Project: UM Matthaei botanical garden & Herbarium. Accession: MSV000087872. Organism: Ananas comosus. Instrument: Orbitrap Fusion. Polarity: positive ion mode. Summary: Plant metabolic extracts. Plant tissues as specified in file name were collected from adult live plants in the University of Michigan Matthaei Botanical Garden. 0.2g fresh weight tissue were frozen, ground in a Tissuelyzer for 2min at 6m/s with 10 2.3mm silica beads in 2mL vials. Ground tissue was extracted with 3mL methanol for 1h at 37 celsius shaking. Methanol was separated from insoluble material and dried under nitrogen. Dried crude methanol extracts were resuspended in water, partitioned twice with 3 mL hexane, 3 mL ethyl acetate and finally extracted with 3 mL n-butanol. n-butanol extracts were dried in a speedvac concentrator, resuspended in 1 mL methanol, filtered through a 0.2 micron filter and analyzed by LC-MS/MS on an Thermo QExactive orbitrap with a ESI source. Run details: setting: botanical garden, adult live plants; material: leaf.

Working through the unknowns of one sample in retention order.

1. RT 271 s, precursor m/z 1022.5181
209.153 = 999 "C13H21O2+", 191.143 = 772 "C13H19O+", 133.101 = 349 "C10H13+", 371.206 = 212 "C19H31O7+", 137.096 = 106 "C9H13O+", 149.133 = 30, 173.132 = 20.
ID: Tentative composition C48H80NO22+.

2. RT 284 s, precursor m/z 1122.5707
127.039 = 999, 145.049 = 986 "C6H9O4+", 163.060 = 945 "C6H11O5+", 451.320 = 789 "C30H43O3+", 307.102 = 605 "C12H19O9+", 433.310 = 569 "C30H41O2+", 103.039 = 477 "C4H7O3+", 271.081 = 380 "C12H15O7+", 85.029 = 380 "C4H5O2+", 469.331 = 329 "C30H45O4+".
ID: Tentatively Saponarioside L, CC1(C)CCC2(C(=O)OC3OC(COC4OC(CO)C(O)C(O)C4O)C(O)C(OC4OC(CO)C(O)C(O)C4O)C3O)CCC3(C)C(=CCC4C5(C)CCC(OC6OCC(O)C(O)C6O)C(C)(C(=O)O)C5CCC43C)C2C1 or a related isomer (C53H84O24, [M+NH4]+). Class: Prenol lipids.
Ranked candidates for C53H84O24 [M+NH4]+: Saponarioside L, CC1(C)CCC2(C(=O)OC3OC(COC4OC(CO)C(O)C(O)C4O)C(O)C(OC4OC(CO)C(O)C(O)C4O)C3O)CCC3(C)C(=CCC4C5(C)CCC(OC6OCC(O)C(O)C6O)C(C)(C(=O)O)C5CCC43C)C2C1: 0.20; Camellidin II, CC1(C)CCC2C(=O)CC3(C)C(=CCC4C5(C)CCC(OC6OC(C(=O)O)C(O)C(OC7OC(CO)C(O)C(O)C7OC7OC(CO)C(O)C(O)C7O)C6OC6OC(CO)C(O)C(O)C6O)C(C)(C)C5CCC43C)C2(O)C1: 0.10; Camellioside a, CC1(C)CCC2(O)C(=O)CC3(C)C(=CCC4C5(C)CCC(OC6OC(C(=O)O)C(O)C(OC7OC(CO)C(O)C(O)C7OC7OC(CO)C(O)C(O)C7O)C6OC6OC(CO)C(O)C(O)C6O)C(C)(C)C5CCC43C)C2C1: 0.09; CC1(C(=O)O)CCC2(C(=O)OC3OC(CO)C(O)C(O)C3O)CCC3(C)C(=CCC4C5(C)CCC(OC6OCC(OC7OC(CO)C(O)C(O)C7O)C(O)C6OC6OC(CO)C(O)C(O)C6O)C(C)(C)C5CCC43C)C2C1: 0.07; CC1(C)CCC2(C(=O)OC3OC(COC4OC(CO)C(O)C(O)C4O)C(O)C(OC4OC(CO)C(O)C(O)C4O)C3O)CCC3(C)C(=CCC4C5(C)CCC(OC6OC(CO)C(O)C6O)C(C)(C(=O)O)C5CCC43C)C2C1: 0.04; something else: 0.50

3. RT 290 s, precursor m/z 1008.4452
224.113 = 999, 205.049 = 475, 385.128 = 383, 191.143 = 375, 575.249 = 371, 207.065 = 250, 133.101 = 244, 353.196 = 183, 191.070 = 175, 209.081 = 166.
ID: Low-mass fragments fit 133.101 C10H13+. No formula scored well. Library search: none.

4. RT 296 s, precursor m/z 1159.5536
1159.550 = 999 "precursor", 835.444 = 125 "C42H68NaO15+", 347.094 = 106 "C12H20NaO10+", 1070.278 = 15, 145.049 = 14 "C6H9O4+", 650.666 = 13, 975.960 = 13, 156.083 = 13, 1105.348 = 13, 873.646 = 12.
ID: Tentatively CC1(C)CCC2(C(=O)OC3OC(COC4OC(CO)C(O)C(O)C4O)C(O)C(O)C3O)CCC3(C)C(=CCC4C5(C)CC(O)C(OC6OC(CO)C(O)C(OC7OC(CO)C(O)C(O)C7O)C6O)C(C)(CO)C5CCC43C)C2C1 or a related isomer (C54H88O25, [M+Na]+).
Ranked candidates for C54H88O25 [M+Na]+: CC1(C)CCC2(C(=O)OC3OC(COC4OC(CO)C(O)C(O)C4O)C(O)C(O)C3O)CCC3(C)C(=CCC4C5(C)CC(O)C(OC6OC(CO)C(O)C(OC7OC(CO)C(O)C(O)C7O)C6O)C(C)(CO)C5CCC43C)C2C1: 0.16; CC1(C)CCC2(C(=O)OC3OC(COC4OC(CO)C(O)C(O)C4O)C(O)C(O)C3O)CCC3(C)C(=CCC4C5(C)CC(O)C(OC6OC(CO)C(OC7OC(CO)C(O)C(O)C7O)C(O)C6O)C(C)(CO)C5CCC43C)C2C1: 0.14; CC1(C)CCC2(C(=O)OC3OC(CO)C(O)C(O)C3O)CCC3(C)C(=CCC4C5(C)CC(O)C(OC6OC(CO)C(O)C(OC7OC(CO)C(O)C(OC8OC(CO)C(O)C(O)C8O)C7O)C6O)C(C)(CO)C5CCC43C)C2C1: 0.04; CC1(C)CCC2(C(=O)OC3OC(CO)C(O)C(O)C3O)CCC3(C)C(=CCC4C5(C)CC(O)C(OC6OC(CO)C(O)C(OC7OC(CO)C(OC8OC(CO)C(O)C(O)C8O)C(O)C7O)C6O)C(C)(CO)C5CCC43C)C2C1: 0.04; CC1(C)CCC2(C(=O)OC3OC(CO)C(O)C(O)C3O)CCC3(C)C(=CCC4C5(C)CC(O)C(OC6OC(CO)C(OC7OC(CO)C(O)C(O)C7O)C(OC7OC(CO)C(O)C(O)C7O)C6O)C(C)(CO)C5CCC43C)C2C1: 0.04; something else: 0.58

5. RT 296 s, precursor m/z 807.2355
361.092 = 999 "C18H17O8+", 645.182 = 469, 359.075 = 164, 346.069 = 60, 360.083 = 45, 341.066 = 32, 614.523 = 25, 390.790 = 23, 178.903 = 21, 359.272 = 20.
ID: Tentative composition C35H44NaO20+. This ion alone may not settle the call.

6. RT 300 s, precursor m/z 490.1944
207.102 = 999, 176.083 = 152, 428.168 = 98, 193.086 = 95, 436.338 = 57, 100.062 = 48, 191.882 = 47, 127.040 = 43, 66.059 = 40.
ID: Candidate ion formulas, none certain: C21H32NO12+ 0.10. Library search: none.

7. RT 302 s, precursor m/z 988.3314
207.065 = 999 "C11H11O4+", 177.055 = 232 "C10H9O3+", 339.108 = 105 "C16H19O8+", 369.118 = 85 "C17H21O9+", 175.039 = 81 "C10H7O3+", 127.039 = 70, 351.107 = 61 "C17H19O8+", 109.029 = 35, 957.563 = 20.
ID: Tentative composition C43H58NO25+. This ion alone may not settle the call.

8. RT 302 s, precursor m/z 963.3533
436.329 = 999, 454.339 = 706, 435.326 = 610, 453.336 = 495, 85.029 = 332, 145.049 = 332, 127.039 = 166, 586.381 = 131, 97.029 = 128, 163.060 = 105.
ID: Low-mass fragments fit 97.029 C5H5O2+, 85.029 C4H5O2+. No formula scored well. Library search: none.

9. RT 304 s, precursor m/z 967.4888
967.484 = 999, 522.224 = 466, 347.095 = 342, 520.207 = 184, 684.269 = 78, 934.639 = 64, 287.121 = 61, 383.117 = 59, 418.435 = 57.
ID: Tentative composition C47H76NaO19+.

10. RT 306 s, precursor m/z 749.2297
207.065 = 999 "C11H11O4+", 361.092 = 808 "C18H17O8+", 177.055 = 756 "C10H9O3+", 587.177 = 170 "C29H31O13+ (loss of C6H10O5)", 175.039 = 113 "C10H7O3+", 351.107 = 65 "C17H19O8+", 369.118 = 60 "C17H21O9+", 191.144 = 36, 145.028 = 31, 346.069 = 28.
ID: Tentative composition C35H41O18+.

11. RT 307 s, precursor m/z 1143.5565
1143.555 = 999 "precursor", 819.449 = 177 "C42H68NaO14+", 347.095 = 103 "C12H20NaO10+".
ID: Ion formula C54H88NaO24+; adduct and structure open. Class: Prenol lipids.
Ranked candidates for C54H88O24 [M+Na]+: Helixoside A, CC1(C)CCC2(C(=O)OC3OC(COC4OC(CO)C(O)C(O)C4O)C(O)C(O)C3O)CCC3(C)C(=CCC4C5(C)CCC(OC6OC(CO)C(O)C(O)C6OC6OC(CO)C(O)C(O)C6O)C(C)(CO)C5CCC43C)C2C1: 0.16; CC1(C)CCC2(C(=O)O)CCC3(C)C(=CCC4C5(C)CCC(OC6OC(CO)C(O)C(OC7OC(CO)C(O)C(OC8OC(CO)C(O)C(O)C8O)C7O)C6OC6OC(CO)C(O)C(O)C6O)C(C)(CO)C5CCC43C)C2C1: 0.05; Araliasaponin VI, CC1(C)CCC2(C(=O)OC3OC(CO)C(O)C(O)C3O)C(O)CC3(C)C(=CCC4C5(C)CCC(OC6OC(CO)C(O)C(OC7OC(CO)C(O)C(O)C7O)C6OC6OC(CO)C(O)C(O)C6O)C(C)(C)C5CCC43C)C2C1: 0.04; CC1(C)CCC2(C(=O)O)CCC3(C)C(=CCC4C5(C)CCC(OC6OC(CO)C(O)C(OC7OC(CO)C(O)C(O)C7O)C6OC6OC(CO)C(O)C(O)C6OC6OC(CO)C(O)C(O)C6O)C(C)(CO)C5CCC43C)C2C1: 0.04; something else: 0.71

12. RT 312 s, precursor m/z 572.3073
202.107 = 999 "C9H16NO4+", 328.139 = 871 "C15H22NO7+", 364.160 = 754 "C15H26NO9+", 133.101 = 381 "C10H13+", 220.118 = 332 "C9H18NO5+", 262.129 = 302 "C11H20NO6+", 346.149 = 293 "C15H24NO8+", 184.097 = 228 "C9H14NO3+", 234.096 = 203 "C9H16NO6+", 137.096 = 188 "C9H13O+".
ID: Ion C28H46NO11+, likely [M+H]+ of C28H45NO11; structure open.

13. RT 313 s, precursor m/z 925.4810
437.341 = 999 "C30H45O2+", 205.070 = 189 "C8H13O6+", 187.148 = 182 "C14H19+", 173.133 = 125 "C13H17+", 127.039 = 97, 455.351 = 95 "C30H47O3+", 175.148 = 92 "C13H19+", 187.060 = 91 "C8H11O5+", 109.029 = 89 "C6H5O2+", 201.163 = 79 "C15H21+".
ID: Tentative composition C47H73O18+. Class: Prenol lipids.

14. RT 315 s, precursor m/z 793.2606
145.050 = 999 "C6H9O4+", 163.060 = 819 "C6H11O5+", 127.039 = 780, 85.029 = 469 "C4H5O2+", 103.039 = 424 "C4H7O3+", 307.102 = 394 "C12H19O9+", 271.081 = 251 "C12H15O7+", 289.091 = 218 "C12H17O8+", 97.029 = 89 "C5H5O2+", 187.060 = 86 "C8H11O5+".
ID: Tentative composition C30H49O24+.

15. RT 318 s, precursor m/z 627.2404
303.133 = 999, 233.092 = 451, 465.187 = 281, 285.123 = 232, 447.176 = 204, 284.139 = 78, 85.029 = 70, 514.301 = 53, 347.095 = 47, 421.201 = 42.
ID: Neutral losses: C6H10O5 to 465.187, C6H12O6 to 447.176, C12H20O10 to 303.133. Low-mass fragments fit 85.029 C4H5O2+. No formula scored well. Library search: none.

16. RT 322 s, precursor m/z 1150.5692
163.060 = 999 "C6H11O5+", 127.039 = 875, 145.050 = 827 "C6H9O4+", 307.102 = 747 "C12H19O9+", 85.029 = 359 "C4H5O2+", 103.039 = 346 "C4H7O3+", 271.081 = 321 "C12H15O7+", 289.092 = 268 "C12H17O8+", 439.321 = 158 "C29H43O3+", 421.308 = 137 "C29H41O2+".
ID: Tentatively CC1(C)CCC2(C(=O)OC3OC(COC4OC(COC(=O)CC(C)(O)CC(=O)O)C(O)C(O)C4O)C(O)C(OC4OC(CO)C(O)C(O)C4O)C3O)C(O)CC3(C)C(=CCC4C5(C)CCC(O)C(C)(C(=O)O)C5CCC43C)C2C1 or a related isomer (C54H84O25, [M+NH4]+).

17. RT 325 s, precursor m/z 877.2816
127.039 = 999, 145.050 = 879 "C6H9O4+", 163.060 = 647 "C6H11O5+", 109.029 = 560 "C6H5O2+", 103.039 = 358 "C4H7O3+", 169.050 = 318 "C8H9O4+", 85.029 = 300 "C4H5O2+", 187.060 = 268 "C8H11O5+", 361.091 = 252 "C18H17O8+", 271.082 = 214 "C12H15O7+".
ID: Tentative composition C34H53O26+.

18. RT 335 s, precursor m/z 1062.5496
437.341 = 999 "C30H45O2+", 85.029 = 142 "C4H5O2+", 145.050 = 125 "C6H9O4+", 455.353 = 120 "C30H47O3+", 187.148 = 100 "C14H19+", 175.148 = 84 "C13H19+", 127.039 = 76, 201.163 = 75 "C15H21+", 109.102 = 67 "C8H13+", 419.331 = 59 "C30H43O+".
ID: Tentative composition C51H84NO22+. This ion alone may not settle the call.

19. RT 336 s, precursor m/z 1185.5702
1185.566 = 999 "precursor", 861.460 = 192 "C44H70NaO15+", 347.095 = 100 "C12H20NaO10+", 207.066 = 8 "C11H11O4+", 747.951 = 8, 471.846 = 7, 177.864 = 7, 126.141 = 7, 180.198 = 7, 242.958 = 7.
ID: Ion C56H90NaO25+, likely [M+Na]+ of C56H90O25; structure open. Class: Prenol lipids. This ion alone may not settle the call.

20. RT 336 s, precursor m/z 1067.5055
1067.503 = 999 "precursor", 1023.513 = 590 "C50H80NaO20+ (loss of CO2)", 963.492 = 584, 347.095 = 422 "C12H20NaO10+", 639.388 = 158, 699.411 = 96, 347.134 = 40 "C15H23O9+", 747.244 = 39 "C34H44NaO17+", 743.401 = 38, 912.259 = 28.
ID: Tentative composition C51H80NaO22+. This ion alone may not settle the call.

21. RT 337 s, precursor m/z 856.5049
205.071 = 999 "C8H13O6+", 437.341 = 554 "C30H45O2+", 187.060 = 404 "C8H11O5+", 127.039 = 386, 85.029 = 253 "C4H5O2+", 203.179 = 205 "C15H23+", 109.029 = 175 "C6H5O2+", 145.049 = 150 "C6H9O4+", 191.179 = 145 "C14H23+", 95.086 = 137 "C7H11+".
ID: Tentatively CC(=O)OCC1OC(OC2CCC3(C)C(CCC4(C)C3CC=C3C5CC(C)(C)CCC5(C(=O)OC5OC(CO)C(O)C(O)C5O)C(O)CC34C)C2(C)C)C(O)C(O)C1O or a related isomer (C44H70O15, [M+NH4]+).
Ranked candidates for C44H70O15 [M+NH4]+: CC(=O)OCC1OC(OC2CCC3(C)C(CCC4(C)C3CC=C3C5CC(C)(C)CCC5(C(=O)OC5OC(CO)C(O)C(O)C5O)C(O)CC34C)C2(C)C)C(O)C(O)C1O: 0.09; CC(=O)OCC1OC(OC(=O)C23CCC(C)(C)CC2C2=CCC4C5(C)CCC(OC6OC(CO)C(O)C(O)C6O)C(C)(C)C5CCC4(C)C2(C)CC3O)C(O)C(O)C1O: 0.07; something else: 0.84

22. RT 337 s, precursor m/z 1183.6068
205.071 = 999 "C8H13O6+", 437.341 = 579, 438.345 = 522 "C28H47NaO2+•", 187.060 = 278 "C8H11O5+", 439.348 = 259, 206.074 = 236, 877.423 = 210 "C36H70NaO22+", 878.429 = 186, 861.460 = 177, 367.124 = 155 "C14H23O11+".
ID: Tentative composition C54H96NaO26+. This ion alone may not settle the call.

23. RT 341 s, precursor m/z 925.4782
437.341 = 999 "C30H45O2+", 205.071 = 215 "C8H13O6+", 187.148 = 164 "C14H19+", 455.352 = 136 "C30H47O3+", 175.148 = 123 "C13H19+", 127.039 = 110, 187.060 = 107 "C8H11O5+", 173.132 = 93 "C13H17+", 201.163 = 86 "C15H21+", 109.101 = 79 "C8H13+".
ID: Tentative composition C47H73O18+.

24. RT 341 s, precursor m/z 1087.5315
437.341 = 999 "C30H45O2+", 205.071 = 707 "C8H13O6+", 187.060 = 255 "C8H11O5+", 127.039 = 203, 455.352 = 165 "C30H47O3+", 85.029 = 127 "C4H5O2+", 109.029 = 107 "C6H5O2+", 145.049 = 102 "C6H9O4+", 187.148 = 98 "C14H19+", 169.049 = 93 "C8H9O4+".
ID: Tentative composition C53H83O23+. Class: Prenol lipids.

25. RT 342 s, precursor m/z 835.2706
127.039 = 999, 145.049 = 978 "C6H9O4+", 163.060 = 788 "C6H11O5+", 85.029 = 457 "C4H5O2+", 103.039 = 446 "C4H7O3+", 205.070 = 339 "C8H13O6+", 271.081 = 259 "C12H15O7+", 307.102 = 259 "C12H19O9+", 187.060 = 200 "C8H11O5+", 109.029 = 196 "C6H5O2+".
ID: Tentative composition C32H51O25+.

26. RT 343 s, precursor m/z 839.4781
205.071 = 999 "C8H13O6+", 437.341 = 510 "C30H45O2+", 187.060 = 464 "C8H11O5+", 127.039 = 433, 85.029 = 304 "C4H5O2+", 109.029 = 226 "C6H5O2+", 145.049 = 192 "C6H9O4+", 169.049 = 153 "C8H9O4+", 187.148 = 133 "C14H19+", 97.029 = 91 "C5H5O2+".
ID: Tentatively CC(=O)OCC1OC(OC2CCC3(C)C(CCC4(C)C3CC=C3C5CC(C)(C)CCC5(C(=O)OC5OC(CO)C(O)C(O)C5O)C(O)CC34C)C2(C)C)C(O)C(O)C1O or a related isomer (C44H70O15, [M+H]+). Class: Prenol lipids.

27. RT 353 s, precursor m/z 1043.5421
109.029 = 999 "C6H5O2+", 187.060 = 850 "C8H11O5+", 127.039 = 761, 247.081 = 633 "C10H15O7+", 169.049 = 504 "C8H9O4+", 437.341 = 456 "C30H45O2+", 229.071 = 168 "C10H13O6+", 97.029 = 137 "C5H5O2+", 81.034 = 102 "C5H5O+", 455.349 = 89.
ID: Tentative composition C52H83O21+.

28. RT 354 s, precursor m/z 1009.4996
169.050 = 999 "C8H9O4+", 127.039 = 867, 229.071 = 665 "C10H13O6+", 437.341 = 590, 289.092 = 574 "C12H17O8+", 103.039 = 404 "C4H7O3+", 109.029 = 291 "C6H5O2+", 187.060 = 217 "C8H11O5+", 81.034 = 132 "C5H5O+", 211.060 = 102 "C10H11O5+".
ID: Tentative composition C49H78NaO20+. This ion alone may not settle the call.

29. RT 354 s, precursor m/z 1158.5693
289.091 = 999 "C12H17O8+", 169.049 = 677 "C8H9O4+", 127.039 = 535, 229.070 = 532 "C10H13O6+", 437.342 = 462 "C30H45O2+", 109.029 = 406 "C6H5O2+", 187.060 = 272 "C8H11O5+", 103.039 = 243 "C4H7O3+", 97.029 = 176 "C5H5O2+", 175.060 = 156 "C7H11O5+".
ID: Tentative composition C56H88NO24+. This ion alone may not settle the call.

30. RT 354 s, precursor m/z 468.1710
127.039 = 999, 229.071 = 863 "C10H13O6+", 169.049 = 804 "C8H9O4+", 289.091 = 425 "C12H17O8+ (loss of C6H13NO5)", 187.060 = 408 "C8H11O5+", 103.039 = 401 "C4H7O3+", 109.029 = 330 "C6H5O2+", 81.034 = 125 "C5H5O+", 211.060 = 72 "C10H11O5+", 85.029 = 31.
ID: Ion formula C18H30NO13+; adduct and structure open. Class: Organooxygen compounds. This scan alone may not settle the call.

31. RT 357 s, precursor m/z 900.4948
437.341 = 999 "C30H45O2+", 85.029 = 192 "C4H5O2+", 145.050 = 140 "C6H9O4+", 455.352 = 133 "C30H47O3+", 187.148 = 116 "C14H19+", 175.148 = 104 "C13H19+", 95.086 = 82 "C7H11+", 109.101 = 77 "C8H13+", 127.039 = 74, 201.163 = 74 "C15H21+".
ID: Ion C45H74NO17+, likely [M+NH4]+ of C45H70O17; structure open.

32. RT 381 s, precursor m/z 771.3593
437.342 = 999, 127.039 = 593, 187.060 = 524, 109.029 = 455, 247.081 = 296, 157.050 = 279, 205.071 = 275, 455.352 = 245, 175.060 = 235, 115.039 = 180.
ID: Low-mass fragments fit 115.039 C5H7O3+, 109.029 C6H5O2+. No formula scored well. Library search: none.
